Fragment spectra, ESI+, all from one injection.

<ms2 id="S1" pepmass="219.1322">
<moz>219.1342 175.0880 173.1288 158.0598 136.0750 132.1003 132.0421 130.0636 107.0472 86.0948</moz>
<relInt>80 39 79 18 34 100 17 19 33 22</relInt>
<ion>"C9H19N2O4+ (precursor)" "" "C8H17N2O2+ (loss of CH2O2)" "" "C8H10NO+ (loss of CH9NO3)" "C6H14NO2+ (loss of C3H5NO2)" "" "C9H8N+ (loss of H11NO4)" "" ""</ion>
</ms2>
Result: [M+H]+ of C9H18N2O4; a weak lead is Serylleucine, CC(C)CC(NC(=O)C(N)CO)C(=O)O or something close to it. Likely class: Carboxylic acids and derivatives. Estimated probability 0.58. Eluted at 33 s.
Ranked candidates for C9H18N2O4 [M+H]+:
  Serylleucine, CC(C)CC(NC(=O)C(N)CO)C(=O)O 23%
  Ser-Ile, CCC(C)C(NC(=O)C(N)CO)C(=O)O 5%
  none of these 72%

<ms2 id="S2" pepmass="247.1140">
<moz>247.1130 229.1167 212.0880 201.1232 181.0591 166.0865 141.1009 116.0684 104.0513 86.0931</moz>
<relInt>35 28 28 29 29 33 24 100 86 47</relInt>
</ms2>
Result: Formula: undetermined. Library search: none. Eluted at 34 s.

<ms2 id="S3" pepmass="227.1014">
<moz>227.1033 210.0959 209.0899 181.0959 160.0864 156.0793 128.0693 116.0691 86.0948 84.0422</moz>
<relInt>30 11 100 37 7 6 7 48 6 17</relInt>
<ion>"C10H15N2O4+ (precursor)" "" "C10H13N2O3+ (loss of H2O)" "C9H13N2O2+ (loss of CH2O2)" "" "" "C6H10NO2+ (loss of C4H5NO2)" "C5H10NO2+" "" ""</ion>
</ms2>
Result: [M+H]+ of C10H14N2O4; a weak lead is Cyclo(Pro-Glu), O=C(O)CCC1NC(=O)C2CCCN2C1=O or something close to it. This scan alone may not settle the call. Estimated probability 0.58. Eluted at 35 s.
Ranked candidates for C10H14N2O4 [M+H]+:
  Cyclo(Pro-Glu), O=C(O)CCC1NC(=O)C2CCCN2C1=O 58%
  PyroGlu-Pro, O=C1CCC(C(=O)N2CCCC2C(=O)O)N1 3%
  none of these 39%

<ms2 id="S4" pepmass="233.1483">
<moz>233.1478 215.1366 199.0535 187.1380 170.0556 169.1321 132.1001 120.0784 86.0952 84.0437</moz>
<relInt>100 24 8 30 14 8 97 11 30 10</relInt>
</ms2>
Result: Best ion formula, uncertain: C10H21N2O4+. Eluted at 36 s.

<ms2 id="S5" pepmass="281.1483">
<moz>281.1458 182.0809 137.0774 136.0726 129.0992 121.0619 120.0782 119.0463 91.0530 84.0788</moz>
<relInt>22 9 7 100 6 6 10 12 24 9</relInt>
<ion>"C14H21N2O4+ (precursor)" "C9H12NO3+ (loss of C5H9NO)" "" "" "" "" "" "" "C7H7+" ""</ion>
</ms2>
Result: C14H21N2O4+; most likely C14H20N2O4 as [M+H]+. No structure assigned. This scan alone may not settle the call. Estimated probability 0.84. Eluted at 36 s.
Ranked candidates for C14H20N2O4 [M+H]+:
  Tyrosyl-Valine, CC(C)C(NC(=O)C(N)Cc1ccc(O)cc1)C(=O)O 10%
  CCCC(N)C(=O)NC(Cc1ccc(O)cc1)C(=O)O 4%
  CCCC(NC(=O)C(N)Cc1ccc(O)cc1)C(=O)O (in silico) 3%
  none of these 83%

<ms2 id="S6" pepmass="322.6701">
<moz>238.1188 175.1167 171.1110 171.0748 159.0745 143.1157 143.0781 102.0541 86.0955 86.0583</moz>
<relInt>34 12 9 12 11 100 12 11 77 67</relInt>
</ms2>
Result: Low-mass fragments fit 102.0541 C4H8NO2+, 86.0955 C5H12N+. Formula: undetermined. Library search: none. Eluted at 37 s.

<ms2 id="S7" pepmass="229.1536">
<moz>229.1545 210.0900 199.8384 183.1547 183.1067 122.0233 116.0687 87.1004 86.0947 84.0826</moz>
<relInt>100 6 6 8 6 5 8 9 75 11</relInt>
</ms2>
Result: Ion formula C11H21N2O3+; adduct and structure open. This scan alone may not settle the call. Eluted at 38 s.

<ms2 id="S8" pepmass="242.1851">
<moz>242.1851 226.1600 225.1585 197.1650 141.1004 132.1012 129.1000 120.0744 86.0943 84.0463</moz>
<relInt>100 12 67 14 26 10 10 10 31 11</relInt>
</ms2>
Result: Best ion formula, uncertain: C12H24N3O2+. This scan alone may not settle the call. Eluted at 39 s.

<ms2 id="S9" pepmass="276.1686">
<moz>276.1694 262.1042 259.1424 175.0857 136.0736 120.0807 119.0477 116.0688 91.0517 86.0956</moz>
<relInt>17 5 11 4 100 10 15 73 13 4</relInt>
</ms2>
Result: Best ion formula, uncertain: C15H22N3O2+. This scan alone may not settle the call. Some main peaks are unassigned, so the spectrum may be mixed. Eluted at 39 s.

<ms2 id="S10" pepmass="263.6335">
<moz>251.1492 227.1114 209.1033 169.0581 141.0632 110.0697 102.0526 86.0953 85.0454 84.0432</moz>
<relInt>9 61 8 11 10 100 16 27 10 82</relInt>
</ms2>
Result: Formula: undetermined. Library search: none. Eluted at 40 s.

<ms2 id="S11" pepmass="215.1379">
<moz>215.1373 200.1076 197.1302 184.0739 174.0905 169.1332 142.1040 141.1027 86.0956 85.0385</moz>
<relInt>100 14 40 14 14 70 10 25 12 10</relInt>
<ion>"C10H19N2O3+ (precursor)" "" "" "" "" "C9H17N2O+ (loss of CH2O2)" "" "C7H13N2O+ (loss of C3H6O2)" "C5H12N+" "C3H5N2O+"</ion>
</ms2>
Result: Best ion formula, uncertain: C10H19N2O3+. Estimated probability 0.61. Eluted at 42 s.

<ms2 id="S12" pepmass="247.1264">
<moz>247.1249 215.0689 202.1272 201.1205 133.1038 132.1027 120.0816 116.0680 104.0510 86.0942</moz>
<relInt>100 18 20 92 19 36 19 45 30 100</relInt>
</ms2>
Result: Neutral losses: CH2O2 to 201.1205. Low-mass fragments fit 132.1027 C6H14NO2+. Formula: undetermined. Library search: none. Eluted at 43 s.

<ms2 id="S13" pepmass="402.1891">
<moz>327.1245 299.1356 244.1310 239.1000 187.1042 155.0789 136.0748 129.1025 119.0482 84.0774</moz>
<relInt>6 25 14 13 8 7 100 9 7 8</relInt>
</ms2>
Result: Low-mass fragments fit 129.1025 C6H13N2O+. Formula: undetermined. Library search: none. Eluted at 43 s.

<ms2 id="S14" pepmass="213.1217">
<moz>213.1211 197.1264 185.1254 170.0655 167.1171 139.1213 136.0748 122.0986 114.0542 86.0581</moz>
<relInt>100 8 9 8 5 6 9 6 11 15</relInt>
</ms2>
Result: Ion formula C10H17N2O3+; adduct and structure open. This scan alone may not settle the call. Eluted at 45 s.

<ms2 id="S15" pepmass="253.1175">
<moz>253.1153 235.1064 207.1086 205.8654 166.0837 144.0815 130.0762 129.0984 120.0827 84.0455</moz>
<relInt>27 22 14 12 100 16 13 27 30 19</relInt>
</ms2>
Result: C12H17N2O4+; most likely C12H16N2O4 as [M+H]+. No structure assigned. Eluted at 45 s.

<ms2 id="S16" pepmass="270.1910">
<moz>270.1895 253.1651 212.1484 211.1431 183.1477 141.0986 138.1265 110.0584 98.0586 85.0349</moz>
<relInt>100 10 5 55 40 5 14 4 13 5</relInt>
<ion>"C12H24N5O2+ (precursor)" "C12H21N4O2+ (loss of NH3)" "" "C11H19N2O2+ (loss of CH5N3)" "C10H19N2O+ (loss of C2H5N3O)" "" "C9H16N+" "" "" ""</ion>
</ms2>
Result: [M+H]+ of C12H23N5O2; a weak lead is cyclo(L-Leu-Arg), CC(C)CC1NC(=O)C(CCCNC(=N)N)NC1=O or something close to it. Likely class: Carboxylic acids and derivatives. Estimated probability 0.59. Eluted at 45 s.
Ranked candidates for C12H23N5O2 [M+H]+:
  cyclo(L-Leu-Arg), CC(C)CC1NC(=O)C(CCCNC(=N)N)NC1=O 59%
  CCC(C)C1NC(=O)C(CCCNC(=N)N)NC1=O (in silico) 5%
  none of these 36%

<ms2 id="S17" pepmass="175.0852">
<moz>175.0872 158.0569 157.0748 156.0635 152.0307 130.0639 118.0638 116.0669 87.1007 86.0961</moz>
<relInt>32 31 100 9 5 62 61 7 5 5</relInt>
<ion>"C10H11N2O+ (precursor)" "" "C10H9N2+ (loss of H2O)" "" "" "C9H8N+ (loss of CH3NO)" "C8H8N+ (loss of C2H3NO)" "" "" ""</ion>
</ms2>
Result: C10H11N2O+; most likely C10H10N2O as [M+H]+. No structure assigned. This scan alone may not settle the call. Estimated probability 0.72. Eluted at 46 s.
Ranked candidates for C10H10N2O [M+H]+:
  2-amino-1-(1H-indol-3-yl)ethanone, NCC(=O)c1c[nH]c2ccccc12 25%
  none of these 75%

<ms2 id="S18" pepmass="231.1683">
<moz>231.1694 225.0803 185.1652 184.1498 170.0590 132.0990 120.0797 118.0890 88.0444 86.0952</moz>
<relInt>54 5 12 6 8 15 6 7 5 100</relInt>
<ion>"C11H23N2O3+ (precursor)" "" "C10H21N2O+ (loss of CH2O2)" "" "" "" "" "" "" "C5H12N+"</ion>
</ms2>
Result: C11H23N2O3+; most likely C11H22N2O3 as [M+H]+. No structure assigned. This scan alone may not settle the call. Estimated probability 0.88. Eluted at 46 s.
Ranked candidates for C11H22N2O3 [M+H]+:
  CCCCNCC(=O)NC(C(=O)O)C(C)C 27%
  Leucylvaline, CC(C)CC(N)C(=O)NC(C(=O)O)C(C)C 10%
  H-Ile-Val-OH, CCC(C)C(N)C(=O)NC(C(=O)O)C(C)C 6%
  Valylleucine, CC(C)CC(NC(=O)C(N)C(C)C)C(=O)O 3%
  none of these 54%

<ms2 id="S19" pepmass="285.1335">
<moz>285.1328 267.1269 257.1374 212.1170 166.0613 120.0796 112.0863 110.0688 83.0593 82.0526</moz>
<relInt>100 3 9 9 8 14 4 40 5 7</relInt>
<ion>"C15H17N4O2+ (precursor)" "" "C14H17N4O+ (loss of CO)" "C13H14N3+ (loss of C2H3NO2)" "C7H8N3O2+" "" "C5H10N3+" "" "C4H7N2+" ""</ion>
</ms2>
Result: Ion formula C15H17N4O2+; adduct and structure open. Likely class: Carboxylic acids and derivatives. Estimated probability 1.00. Eluted at 48 s.

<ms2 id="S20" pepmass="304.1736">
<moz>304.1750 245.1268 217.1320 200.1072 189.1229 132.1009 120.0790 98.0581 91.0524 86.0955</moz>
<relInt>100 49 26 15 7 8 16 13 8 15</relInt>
<ion>"C15H22N5O2+ (precursor)" "C14H17N2O2+ (loss of CH5N3)" "C13H17N2O+ (loss of C2H5N3O)" "C13H14NO+" "" "C6H14NO2+" "" "" "" "C5H12N+"</ion>
</ms2>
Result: [M+H]+ of C15H21N5O2; a weak lead is N=C(N)NCCCC1NC(=O)C(Cc2ccccc2)NC1=O or something close to it. Estimated probability 0.54. Eluted at 48 s.
Ranked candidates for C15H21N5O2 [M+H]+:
  N=C(N)NCCCC1NC(=O)C(Cc2ccccc2)NC1=O 54%
  none of these 46%

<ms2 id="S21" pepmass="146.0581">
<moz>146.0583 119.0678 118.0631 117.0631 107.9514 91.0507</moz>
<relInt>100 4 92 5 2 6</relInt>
<ion>"C7H9NNaO+ (precursor)" "" "C6H9NNa+ (loss of CO)" "" "" ""</ion>
</ms2>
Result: Best ion formula, uncertain: C7H9NNaO+. This scan alone may not settle the call. Estimated probability 0.82. Eluted at 51 s.
Ranked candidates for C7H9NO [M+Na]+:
  4-(Methylamino)phenol, CNc1ccc(O)cc1 10%
  none of these 90%

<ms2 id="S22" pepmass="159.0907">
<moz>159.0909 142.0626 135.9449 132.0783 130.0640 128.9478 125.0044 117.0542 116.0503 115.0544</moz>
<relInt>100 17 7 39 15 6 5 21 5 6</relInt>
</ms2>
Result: Best ion formula, uncertain: C10H11N2+. This scan alone may not settle the call. Eluted at 53 s.

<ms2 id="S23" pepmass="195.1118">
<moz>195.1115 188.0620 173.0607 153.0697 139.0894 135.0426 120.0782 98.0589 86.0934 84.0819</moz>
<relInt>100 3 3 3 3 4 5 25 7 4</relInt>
<ion>"C10H15N2O2+ (precursor)" "" "" "" "" "C8H7O2+ (loss of C2H8N2)" "" "C5H8NO+ (loss of C5H7NO)" "" ""</ion>
</ms2>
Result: Best ion formula, uncertain: C10H15N2O2+. Estimated probability 0.51. Eluted at 53 s.

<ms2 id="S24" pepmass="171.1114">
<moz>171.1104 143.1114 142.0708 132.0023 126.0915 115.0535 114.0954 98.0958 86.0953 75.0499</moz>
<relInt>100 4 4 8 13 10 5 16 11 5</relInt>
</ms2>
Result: Low-mass fragments fit 98.0958 C6H12N+, 86.0953 C5H12N+. Candidate ion formulas, none certain: C8H15N2O2+, score 0.10. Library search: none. Eluted at 54 s.

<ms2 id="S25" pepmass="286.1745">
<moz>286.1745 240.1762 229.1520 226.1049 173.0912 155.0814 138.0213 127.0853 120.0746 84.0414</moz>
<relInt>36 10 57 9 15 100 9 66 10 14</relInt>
<ion>"C13H24N3O4+ (precursor)" "" "" "" "C7H13N2O3+" "C7H11N2O2+" "" "C6H11N2O+" "" ""</ion>
</ms2>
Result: Best ion formula, uncertain: C13H24N3O4+. Estimated probability 0.61. Eluted at 55 s.
Ranked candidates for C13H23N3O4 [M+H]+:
  Gly-Pro-Ile, CCC(C)C(NC(=O)C1CCCN1C(=O)CN)C(=O)O 21%
  Gly-Pro-Leu, CC(C)CC(NC(=O)C1CCCN1C(=O)CN)C(=O)O 12%
  none of these 67%

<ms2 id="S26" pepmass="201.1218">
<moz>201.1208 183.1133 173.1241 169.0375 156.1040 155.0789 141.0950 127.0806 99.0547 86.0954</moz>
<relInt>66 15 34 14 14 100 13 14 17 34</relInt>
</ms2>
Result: Neutral losses: C2H6O to 155.0789. Low-mass fragments fit 99.0547 C4H7N2O+, 86.0954 C5H12N+. Formula: undetermined. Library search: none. Eluted at 56 s.

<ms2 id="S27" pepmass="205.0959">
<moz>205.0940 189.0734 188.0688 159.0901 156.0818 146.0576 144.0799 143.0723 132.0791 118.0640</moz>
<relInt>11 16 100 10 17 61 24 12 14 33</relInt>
<ion>"" "" "C11H10NO2+ (loss of NH3)" "C10H11N2+ tryptophan immonium" "" "" "C10H10N+ (loss of CH3NO2)" "C10H9N+•" "" "C8H8N+ from *c1c[nH]c2ccccc12"</ion>
</ms2>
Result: Likely Tryptophan, NC(Cc1c[nH]c2ccccc12)C(=O)O (C11H12N2O2, [M+H]+). This scan alone may not settle the call. Estimated probability 0.87. Eluted at 57 s.
Ranked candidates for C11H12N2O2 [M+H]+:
  Tryptophan, NC(Cc1c[nH]c2ccccc12)C(=O)O 87%
  none of these 13%

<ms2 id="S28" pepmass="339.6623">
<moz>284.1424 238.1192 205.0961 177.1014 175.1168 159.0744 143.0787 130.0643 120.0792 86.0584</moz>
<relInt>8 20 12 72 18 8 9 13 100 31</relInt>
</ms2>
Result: Low-mass fragments fit 130.0643 C9H8N+. Formula: undetermined. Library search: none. Eluted at 59 s.

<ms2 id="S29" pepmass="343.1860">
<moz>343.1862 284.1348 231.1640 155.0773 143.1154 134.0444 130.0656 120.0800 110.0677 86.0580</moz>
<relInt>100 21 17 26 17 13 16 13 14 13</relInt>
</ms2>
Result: Ion formula C17H23N6O2+; adduct and structure open. This scan alone may not settle the call. Eluted at 60 s.

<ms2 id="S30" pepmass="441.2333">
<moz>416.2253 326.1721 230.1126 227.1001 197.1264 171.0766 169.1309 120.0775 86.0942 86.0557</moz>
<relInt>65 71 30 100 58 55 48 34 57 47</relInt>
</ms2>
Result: Formula: undetermined. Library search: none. Eluted at 62 s.

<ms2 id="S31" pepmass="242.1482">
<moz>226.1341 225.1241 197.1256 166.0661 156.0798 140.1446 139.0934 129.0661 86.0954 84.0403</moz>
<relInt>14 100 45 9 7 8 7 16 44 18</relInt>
<ion>"" "C11H17N2O3+ (loss of NH3)" "" "" "" "" "" "C5H9N2O2+" "C5H12N+" ""</ion>
</ms2>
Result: C11H20N3O3+; most likely C11H19N3O3 as [M+H]+. No structure assigned. This scan alone may not settle the call. Estimated probability 0.78. Eluted at 63 s.

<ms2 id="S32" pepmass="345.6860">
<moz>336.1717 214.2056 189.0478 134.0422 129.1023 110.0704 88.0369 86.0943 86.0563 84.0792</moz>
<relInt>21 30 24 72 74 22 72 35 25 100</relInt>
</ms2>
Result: Formula: undetermined. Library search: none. Eluted at 63 s.

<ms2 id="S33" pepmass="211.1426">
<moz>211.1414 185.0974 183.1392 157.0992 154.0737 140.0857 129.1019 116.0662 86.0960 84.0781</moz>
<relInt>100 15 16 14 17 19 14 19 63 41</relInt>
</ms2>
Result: Low-mass fragments fit 86.0960 C5H12N+. Formula: undetermined. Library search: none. Eluted at 64 s.

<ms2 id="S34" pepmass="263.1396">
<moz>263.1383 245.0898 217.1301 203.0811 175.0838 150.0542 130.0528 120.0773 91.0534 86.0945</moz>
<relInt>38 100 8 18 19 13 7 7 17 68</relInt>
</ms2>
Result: Best ion formula, uncertain: C14H19N2O3+. This scan alone may not settle the call. Some main peaks are unassigned, so the spectrum may be mixed. Eluted at 65 s.

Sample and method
Organism listed for the study: Homo sapiens
MS platform: maXis
Setting: anaerobic
Medium: brain heart infusion broth
Strain: Bacteroides sp. 2 1 16
Method: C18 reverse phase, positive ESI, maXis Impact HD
Material: culture supernatant
Extract: SPE, 100% methanol elution
Project: HMP cultures full set
